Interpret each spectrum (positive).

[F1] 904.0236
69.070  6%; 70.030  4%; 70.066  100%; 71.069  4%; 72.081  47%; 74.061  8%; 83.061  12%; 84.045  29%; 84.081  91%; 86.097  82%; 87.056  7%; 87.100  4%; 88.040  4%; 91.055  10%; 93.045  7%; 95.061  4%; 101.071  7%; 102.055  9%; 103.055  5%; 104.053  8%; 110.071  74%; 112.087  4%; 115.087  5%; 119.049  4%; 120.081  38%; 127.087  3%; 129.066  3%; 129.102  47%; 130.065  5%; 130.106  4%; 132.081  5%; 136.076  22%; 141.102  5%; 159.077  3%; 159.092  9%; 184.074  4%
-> Fragments with one fitting formula: 159.092 C10H11N2+, 130.065 C9H8N+, 120.081 C8H10N+, 110.071 C5H8N3+, 102.055 C4H8NO2+, 101.071 C4H9N2O+, 93.045 C5H5N2+, 91.055 C7H7+, 87.056 C3H7N2O+, 86.097 C5H12N+, 84.081 C5H10N+, 84.045 C4H6NO+, 83.061 C4H7N2+, 74.061 C3H8NO+, 72.081 C4H10N+, 70.066 C4H8N+, 69.070 C5H9+. Possible markers: 120.081 (phenylalanine immonium), 110.071 (histidine immonium), 84.081 (lysine or pipecolate immonium). Elutes at 5.8 min.

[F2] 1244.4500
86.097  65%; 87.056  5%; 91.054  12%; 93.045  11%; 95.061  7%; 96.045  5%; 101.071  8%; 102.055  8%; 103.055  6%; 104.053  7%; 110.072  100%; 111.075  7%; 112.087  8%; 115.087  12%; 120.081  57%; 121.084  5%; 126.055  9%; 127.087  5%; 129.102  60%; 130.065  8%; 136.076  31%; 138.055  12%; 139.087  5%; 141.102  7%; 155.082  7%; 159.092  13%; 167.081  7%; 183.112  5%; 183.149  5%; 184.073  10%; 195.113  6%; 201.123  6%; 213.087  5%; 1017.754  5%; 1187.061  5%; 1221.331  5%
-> Fragments with one fitting formula: 159.092 C10H11N2+, 139.087 C7H11N2O+, 130.065 C9H8N+, 127.087 C6H11N2O+, 126.055 C6H8NO2+, 120.081 C8H10N+, 115.087 C5H11N2O+, 112.087 C5H10N3+, 110.072 C5H8N3+, 103.055 C8H7+, 102.055 C4H8NO2+, 101.071 C4H9N2O+, 95.061 C5H7N2+, 93.045 C5H5N2+, 91.054 C7H7+, 87.056 C3H7N2O+, 86.097 C5H12N+. Possible markers: 120.081 (phenylalanine immonium), 110.072 (histidine immonium). Elutes at 5.9 min.

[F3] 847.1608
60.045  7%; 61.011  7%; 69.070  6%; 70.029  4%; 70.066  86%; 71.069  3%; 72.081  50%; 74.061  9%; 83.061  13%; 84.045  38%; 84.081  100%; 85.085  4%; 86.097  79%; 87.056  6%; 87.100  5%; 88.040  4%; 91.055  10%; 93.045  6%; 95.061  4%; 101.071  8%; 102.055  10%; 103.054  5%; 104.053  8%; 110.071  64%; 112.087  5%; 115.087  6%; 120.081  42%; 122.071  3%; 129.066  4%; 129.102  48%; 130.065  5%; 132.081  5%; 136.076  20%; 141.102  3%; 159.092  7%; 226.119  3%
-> Fragments with one fitting formula: 159.092 C10H11N2+, 120.081 C8H10N+, 115.087 C5H11N2O+, 112.087 C5H10N3+, 110.071 C5H8N3+, 103.054 C8H7+, 102.055 C4H8NO2+, 101.071 C4H9N2O+, 93.045 C5H5N2+, 91.055 C7H7+, 87.056 C3H7N2O+, 86.097 C5H12N+, 84.081 C5H10N+, 84.045 C4H6NO+, 83.061 C4H7N2+, 74.061 C3H8NO+, 72.081 C4H10N+, 70.066 C4H8N+, 69.070 C5H9+, 60.045 C2H6NO+. Possible markers: 120.081 (phenylalanine immonium), 110.071 (histidine immonium), 86.097 (leucine or isoleucine immonium). Elutes at 6.0 min.

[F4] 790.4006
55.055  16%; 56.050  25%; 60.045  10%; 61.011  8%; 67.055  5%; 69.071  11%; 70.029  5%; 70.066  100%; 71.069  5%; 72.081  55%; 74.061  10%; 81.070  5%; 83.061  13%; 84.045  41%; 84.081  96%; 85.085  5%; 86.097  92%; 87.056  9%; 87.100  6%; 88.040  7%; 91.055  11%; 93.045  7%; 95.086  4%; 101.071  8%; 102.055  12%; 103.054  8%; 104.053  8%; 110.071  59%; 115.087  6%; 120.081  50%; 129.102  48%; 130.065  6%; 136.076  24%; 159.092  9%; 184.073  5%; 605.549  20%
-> Fragments with one fitting formula: 159.092 C10H11N2+, 130.065 C9H8N+, 120.081 C8H10N+, 115.087 C5H11N2O+, 110.071 C5H8N3+, 103.054 C8H7+, 102.055 C4H8NO2+, 101.071 C4H9N2O+, 93.045 C5H5N2+, 91.055 C7H7+, 88.040 C3H6NO2+, 87.056 C3H7N2O+, 86.097 C5H12N+, 84.081 C5H10N+, 84.045 C4H6NO+, 83.061 C4H7N2+, 74.061 C3H8NO+, 72.081 C4H10N+, 70.066 C4H8N+, 69.071 C5H9+, 67.055 C5H7+, 60.045 C2H6NO+, 56.050 C3H6N+, 55.055 C4H7+. Possible markers: 120.081 (phenylalanine immonium), 110.071 (histidine immonium), 84.081 (lysine or pipecolate immonium). Elutes at 5.9 min.

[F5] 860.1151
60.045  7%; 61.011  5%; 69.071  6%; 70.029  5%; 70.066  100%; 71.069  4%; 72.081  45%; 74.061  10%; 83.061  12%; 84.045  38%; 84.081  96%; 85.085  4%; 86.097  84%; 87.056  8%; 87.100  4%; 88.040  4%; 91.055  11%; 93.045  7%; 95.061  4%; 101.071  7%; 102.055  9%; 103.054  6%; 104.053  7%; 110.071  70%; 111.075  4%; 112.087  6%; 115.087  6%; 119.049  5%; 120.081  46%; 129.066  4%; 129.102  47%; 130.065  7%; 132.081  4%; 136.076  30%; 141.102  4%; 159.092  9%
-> Fragments with one fitting formula: 159.092 C10H11N2+, 130.065 C9H8N+, 120.081 C8H10N+, 115.087 C5H11N2O+, 112.087 C5H10N3+, 110.071 C5H8N3+, 103.054 C8H7+, 102.055 C4H8NO2+, 101.071 C4H9N2O+, 93.045 C5H5N2+, 91.055 C7H7+, 87.056 C3H7N2O+, 86.097 C5H12N+, 84.081 C5H10N+, 84.045 C4H6NO+, 83.061 C4H7N2+, 74.061 C3H8NO+, 72.081 C4H10N+, 70.066 C4H8N+, 69.071 C5H9+, 60.045 C2H6NO+. Possible markers: 120.081 (phenylalanine immonium), 110.071 (histidine immonium), 86.097 (leucine or isoleucine immonium). Elutes at 6.0 min.

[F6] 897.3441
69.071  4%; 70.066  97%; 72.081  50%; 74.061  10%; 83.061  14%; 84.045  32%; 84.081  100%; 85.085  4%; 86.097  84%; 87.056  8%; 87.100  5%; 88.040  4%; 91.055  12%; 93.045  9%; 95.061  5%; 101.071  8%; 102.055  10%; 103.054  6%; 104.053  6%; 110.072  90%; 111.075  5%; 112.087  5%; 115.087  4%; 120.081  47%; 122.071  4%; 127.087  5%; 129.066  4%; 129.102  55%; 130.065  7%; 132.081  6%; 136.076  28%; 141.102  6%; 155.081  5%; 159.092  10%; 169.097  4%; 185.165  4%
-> Fragments with one fitting formula: 159.092 C10H11N2+, 132.081 C9H10N+, 130.065 C9H8N+, 120.081 C8H10N+, 110.072 C5H8N3+, 103.054 C8H7+, 102.055 C4H8NO2+, 101.071 C4H9N2O+, 95.061 C5H7N2+, 93.045 C5H5N2+, 91.055 C7H7+, 87.056 C3H7N2O+, 86.097 C5H12N+, 84.081 C5H10N+, 84.045 C4H6NO+, 83.061 C4H7N2+, 74.061 C3H8NO+, 72.081 C4H10N+, 70.066 C4H8N+. Possible markers: 120.081 (phenylalanine immonium), 110.072 (histidine immonium), 86.097 (leucine or isoleucine immonium). Elutes at 6.0 min.

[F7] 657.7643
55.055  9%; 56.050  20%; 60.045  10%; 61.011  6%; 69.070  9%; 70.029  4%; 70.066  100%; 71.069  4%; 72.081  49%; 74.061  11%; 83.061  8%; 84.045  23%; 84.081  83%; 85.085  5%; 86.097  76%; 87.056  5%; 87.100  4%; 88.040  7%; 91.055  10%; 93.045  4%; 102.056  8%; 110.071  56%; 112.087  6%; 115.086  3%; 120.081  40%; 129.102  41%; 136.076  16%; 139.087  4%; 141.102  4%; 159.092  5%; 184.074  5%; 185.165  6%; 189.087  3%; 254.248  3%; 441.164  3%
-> Fragments with one fitting formula: 129.102 C6H13N2O+, 120.081 C8H10N+, 112.087 C5H10N3+, 110.071 C5H8N3+, 102.056 C4H8NO2+, 91.055 C7H7+, 88.040 C3H6NO2+, 86.097 C5H12N+, 84.081 C5H10N+, 84.045 C4H6NO+, 83.061 C4H7N2+, 74.061 C3H8NO+, 72.081 C4H10N+, 70.066 C4H8N+, 69.070 C5H9+, 60.045 C2H6NO+, 56.050 C3H6N+, 55.055 C4H7+. Possible markers: 120.081 (phenylalanine immonium), 110.071 (histidine immonium), 84.081 (lysine or pipecolate immonium). Elutes at 5.9 min.

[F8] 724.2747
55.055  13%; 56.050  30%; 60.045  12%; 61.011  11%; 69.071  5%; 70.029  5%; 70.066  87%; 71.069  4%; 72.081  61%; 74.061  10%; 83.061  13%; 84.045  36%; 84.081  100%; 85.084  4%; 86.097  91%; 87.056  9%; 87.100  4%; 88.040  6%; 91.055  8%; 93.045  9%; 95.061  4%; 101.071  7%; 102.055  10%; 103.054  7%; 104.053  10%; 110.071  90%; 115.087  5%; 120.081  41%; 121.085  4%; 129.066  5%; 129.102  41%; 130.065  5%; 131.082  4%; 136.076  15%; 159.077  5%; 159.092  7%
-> Candidate ion formulas, none certain: C29H46N3O18+, score 0.17. Fragments with one fitting formula: 159.092 C10H11N2+, 136.076 C8H10NO+, 130.065 C9H8N+, 120.081 C8H10N+, 110.071 C5H8N3+, 103.054 C8H7+, 102.055 C4H8NO2+, 101.071 C4H9N2O+, 93.045 C5H5N2+, 91.055 C7H7+, 88.040 C3H6NO2+, 87.056 C3H7N2O+, 86.097 C5H12N+, 84.081 C5H10N+, 84.045 C4H6NO+, 83.061 C4H7N2+, 74.061 C3H8NO+, 72.081 C4H10N+, 70.066 C4H8N+, 69.071 C5H9+, 60.045 C2H6NO+, 56.050 C3H6N+, 55.055 C4H7+. Possible markers: 136.076 (tyrosine immonium), 120.081 (phenylalanine immonium), 110.071 (histidine immonium). Elutes at 6.0 min.

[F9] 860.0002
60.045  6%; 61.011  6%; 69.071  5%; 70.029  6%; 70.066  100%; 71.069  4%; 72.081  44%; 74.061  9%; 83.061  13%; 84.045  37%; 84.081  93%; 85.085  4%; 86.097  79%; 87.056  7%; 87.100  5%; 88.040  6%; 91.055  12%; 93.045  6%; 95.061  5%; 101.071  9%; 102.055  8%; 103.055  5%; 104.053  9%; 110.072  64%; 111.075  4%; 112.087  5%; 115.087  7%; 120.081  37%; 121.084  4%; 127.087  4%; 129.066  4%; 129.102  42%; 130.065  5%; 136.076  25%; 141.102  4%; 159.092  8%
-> Fragments with one fitting formula: 159.092 C10H11N2+, 120.081 C8H10N+, 115.087 C5H11N2O+, 112.087 C5H10N3+, 110.072 C5H8N3+, 102.055 C4H8NO2+, 101.071 C4H9N2O+, 93.045 C5H5N2+, 91.055 C7H7+, 88.040 C3H6NO2+, 87.056 C3H7N2O+, 86.097 C5H12N+, 84.081 C5H10N+, 84.045 C4H6NO+, 83.061 C4H7N2+, 74.061 C3H8NO+, 72.081 C4H10N+, 70.066 C4H8N+, 70.029 C3H4NO+, 69.071 C5H9+, 60.045 C2H6NO+. Possible markers: 120.081 (phenylalanine immonium), 110.072 (histidine immonium), 86.097 (leucine or isoleucine immonium). Elutes at 5.9 min.

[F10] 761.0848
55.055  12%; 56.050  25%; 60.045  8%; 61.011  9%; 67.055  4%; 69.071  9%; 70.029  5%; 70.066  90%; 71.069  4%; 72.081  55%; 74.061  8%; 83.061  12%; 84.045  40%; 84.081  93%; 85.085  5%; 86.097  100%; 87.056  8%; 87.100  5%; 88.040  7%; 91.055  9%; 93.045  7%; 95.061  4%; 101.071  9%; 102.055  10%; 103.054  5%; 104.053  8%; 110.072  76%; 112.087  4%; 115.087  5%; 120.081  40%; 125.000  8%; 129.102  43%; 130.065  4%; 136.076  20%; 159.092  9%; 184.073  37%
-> Fragments with one fitting formula: 159.092 C10H11N2+, 120.081 C8H10N+, 110.072 C5H8N3+, 102.055 C4H8NO2+, 101.071 C4H9N2O+, 93.045 C5H5N2+, 91.055 C7H7+, 88.040 C3H6NO2+, 87.056 C3H7N2O+, 86.097 C5H12N+, 84.081 C5H10N+, 84.045 C4H6NO+, 83.061 C4H7N2+, 74.061 C3H8NO+, 72.081 C4H10N+, 70.066 C4H8N+, 70.029 C3H4NO+, 69.071 C5H9+, 60.045 C2H6NO+, 56.050 C3H6N+, 55.055 C4H7+. Possible markers: 120.081 (phenylalanine immonium), 110.072 (histidine immonium), 84.081 (lysine or pipecolate immonium). Elutes at 5.9 min.

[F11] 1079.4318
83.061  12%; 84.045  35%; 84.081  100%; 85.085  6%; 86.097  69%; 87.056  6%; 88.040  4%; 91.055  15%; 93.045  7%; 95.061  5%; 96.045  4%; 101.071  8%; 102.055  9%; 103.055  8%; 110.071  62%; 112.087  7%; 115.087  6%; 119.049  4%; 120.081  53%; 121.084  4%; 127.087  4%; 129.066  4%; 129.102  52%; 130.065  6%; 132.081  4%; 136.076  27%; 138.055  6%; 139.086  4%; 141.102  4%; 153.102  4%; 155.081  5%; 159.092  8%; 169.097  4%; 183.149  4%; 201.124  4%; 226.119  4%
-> Fragments with one fitting formula: 159.092 C10H11N2+, 130.065 C9H8N+, 120.081 C8H10N+, 115.087 C5H11N2O+, 112.087 C5H10N3+, 110.071 C5H8N3+, 103.055 C8H7+, 102.055 C4H8NO2+, 101.071 C4H9N2O+, 93.045 C5H5N2+, 91.055 C7H7+, 87.056 C3H7N2O+, 86.097 C5H12N+, 84.081 C5H10N+, 84.045 C4H6NO+, 83.061 C4H7N2+. Possible markers: 120.081 (phenylalanine immonium), 110.071 (histidine immonium), 86.097 (leucine or isoleucine immonium). Elutes at 6.0 min.

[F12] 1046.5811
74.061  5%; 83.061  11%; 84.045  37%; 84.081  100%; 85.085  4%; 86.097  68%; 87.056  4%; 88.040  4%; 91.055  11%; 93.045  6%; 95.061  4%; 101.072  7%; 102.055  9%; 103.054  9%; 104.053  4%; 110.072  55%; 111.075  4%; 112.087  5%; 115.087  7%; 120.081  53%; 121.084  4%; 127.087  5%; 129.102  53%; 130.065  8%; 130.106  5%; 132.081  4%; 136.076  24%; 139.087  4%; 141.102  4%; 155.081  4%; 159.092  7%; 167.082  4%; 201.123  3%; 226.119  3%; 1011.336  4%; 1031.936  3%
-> Fragments with one fitting formula: 159.092 C10H11N2+, 136.076 C8H10NO+, 130.065 C9H8N+, 120.081 C8H10N+, 115.087 C5H11N2O+, 110.072 C5H8N3+, 103.054 C8H7+, 102.055 C4H8NO2+, 101.072 C4H9N2O+, 93.045 C5H5N2+, 91.055 C7H7+, 86.097 C5H12N+, 84.081 C5H10N+, 84.045 C4H6NO+, 83.061 C4H7N2+, 74.061 C3H8NO+. Possible markers: 136.076 (tyrosine immonium), 120.081 (phenylalanine immonium), 110.072 (histidine immonium). Elutes at 6.1 min.

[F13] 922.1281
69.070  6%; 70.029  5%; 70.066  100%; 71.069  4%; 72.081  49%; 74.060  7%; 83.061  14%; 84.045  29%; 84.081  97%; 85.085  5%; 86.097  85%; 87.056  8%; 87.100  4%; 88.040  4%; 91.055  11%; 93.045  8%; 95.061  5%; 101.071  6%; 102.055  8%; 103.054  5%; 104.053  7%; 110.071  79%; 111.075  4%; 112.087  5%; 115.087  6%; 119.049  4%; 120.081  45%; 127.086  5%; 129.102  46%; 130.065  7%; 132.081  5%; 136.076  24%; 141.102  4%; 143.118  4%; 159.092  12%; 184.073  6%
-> Fragments with one fitting formula: 159.092 C10H11N2+, 132.081 C9H10N+, 130.065 C9H8N+, 120.081 C8H10N+, 115.087 C5H11N2O+, 110.071 C5H8N3+, 103.054 C8H7+, 102.055 C4H8NO2+, 101.071 C4H9N2O+, 95.061 C5H7N2+, 93.045 C5H5N2+, 91.055 C7H7+, 87.056 C3H7N2O+, 86.097 C5H12N+, 84.081 C5H10N+, 84.045 C4H6NO+, 83.061 C4H7N2+, 74.060 C3H8NO+, 72.081 C4H10N+, 70.066 C4H8N+, 70.029 C3H4NO+, 69.070 C5H9+. Possible markers: 120.081 (phenylalanine immonium), 110.071 (histidine immonium), 84.081 (lysine or pipecolate immonium). Elutes at 5.8 min.

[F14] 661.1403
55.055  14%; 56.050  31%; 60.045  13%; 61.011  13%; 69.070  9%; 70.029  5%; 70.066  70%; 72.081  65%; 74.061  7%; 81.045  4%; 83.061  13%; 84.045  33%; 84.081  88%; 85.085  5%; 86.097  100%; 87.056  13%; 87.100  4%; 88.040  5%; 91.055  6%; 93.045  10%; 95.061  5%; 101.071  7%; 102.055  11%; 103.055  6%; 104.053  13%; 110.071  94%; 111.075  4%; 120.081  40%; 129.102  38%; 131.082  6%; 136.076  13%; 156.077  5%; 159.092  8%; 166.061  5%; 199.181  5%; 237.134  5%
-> Fragments with one fitting formula: 159.092 C10H11N2+, 136.076 C8H10NO+, 131.082 C5H11N2O2+, 120.081 C8H10N+, 110.071 C5H8N3+, 103.055 C8H7+, 102.055 C4H8NO2+, 101.071 C4H9N2O+, 95.061 C5H7N2+, 93.045 C5H5N2+, 91.055 C7H7+, 87.056 C3H7N2O+, 86.097 C5H12N+, 84.081 C5H10N+, 84.045 C4H6NO+, 83.061 C4H7N2+, 74.061 C3H8NO+, 72.081 C4H10N+, 70.066 C4H8N+, 70.029 C3H4NO+, 69.070 C5H9+, 60.045 C2H6NO+, 56.050 C3H6N+, 55.055 C4H7+. Possible markers: 120.081 (phenylalanine immonium), 110.071 (histidine immonium), 86.097 (leucine or isoleucine immonium). Elutes at 6.0 min.

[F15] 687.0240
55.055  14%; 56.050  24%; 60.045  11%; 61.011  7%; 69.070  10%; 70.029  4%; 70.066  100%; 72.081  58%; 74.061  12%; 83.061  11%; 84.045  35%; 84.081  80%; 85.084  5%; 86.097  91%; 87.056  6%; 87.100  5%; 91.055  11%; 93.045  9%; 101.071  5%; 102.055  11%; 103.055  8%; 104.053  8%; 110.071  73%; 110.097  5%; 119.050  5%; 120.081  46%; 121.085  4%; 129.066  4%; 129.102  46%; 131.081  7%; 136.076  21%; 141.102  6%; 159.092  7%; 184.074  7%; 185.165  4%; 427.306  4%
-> Fragments with one fitting formula: 159.092 C10H11N2+, 131.081 C5H11N2O2+, 120.081 C8H10N+, 110.097 C7H12N+, 110.071 C5H8N3+, 103.055 C8H7+, 102.055 C4H8NO2+, 101.071 C4H9N2O+, 93.045 C5H5N2+, 91.055 C7H7+, 87.056 C3H7N2O+, 86.097 C5H12N+, 84.081 C5H10N+, 84.045 C4H6NO+, 83.061 C4H7N2+, 74.061 C3H8NO+, 72.081 C4H10N+, 70.066 C4H8N+, 69.070 C5H9+, 60.045 C2H6NO+, 56.050 C3H6N+, 55.055 C4H7+. Possible markers: 120.081 (phenylalanine immonium), 110.071 (histidine immonium), 84.081 (lysine or pipecolate immonium). Elutes at 5.8 min.

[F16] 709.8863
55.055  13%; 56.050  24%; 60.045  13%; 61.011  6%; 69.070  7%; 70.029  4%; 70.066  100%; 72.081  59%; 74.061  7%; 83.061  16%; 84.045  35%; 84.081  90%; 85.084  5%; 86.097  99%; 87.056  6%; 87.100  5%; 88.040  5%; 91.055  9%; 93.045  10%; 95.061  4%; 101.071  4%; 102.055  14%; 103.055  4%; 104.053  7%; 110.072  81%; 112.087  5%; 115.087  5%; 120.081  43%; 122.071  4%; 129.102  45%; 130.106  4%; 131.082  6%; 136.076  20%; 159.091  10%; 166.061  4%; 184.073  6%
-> Fragments with one fitting formula: 159.091 C10H11N2+, 131.082 C5H11N2O2+, 129.102 C6H13N2O+, 120.081 C8H10N+, 110.072 C5H8N3+, 102.055 C4H8NO2+, 93.045 C5H5N2+, 91.055 C7H7+, 88.040 C3H6NO2+, 87.056 C3H7N2O+, 86.097 C5H12N+, 84.081 C5H10N+, 84.045 C4H6NO+, 83.061 C4H7N2+, 74.061 C3H8NO+, 72.081 C4H10N+, 70.066 C4H8N+, 69.070 C5H9+, 60.045 C2H6NO+, 56.050 C3H6N+, 55.055 C4H7+. Possible markers: 120.081 (phenylalanine immonium), 110.072 (histidine immonium), 84.081 (lysine or pipecolate immonium). Elutes at 5.8 min.

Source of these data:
MS platform: Q Exactive Plus
Sample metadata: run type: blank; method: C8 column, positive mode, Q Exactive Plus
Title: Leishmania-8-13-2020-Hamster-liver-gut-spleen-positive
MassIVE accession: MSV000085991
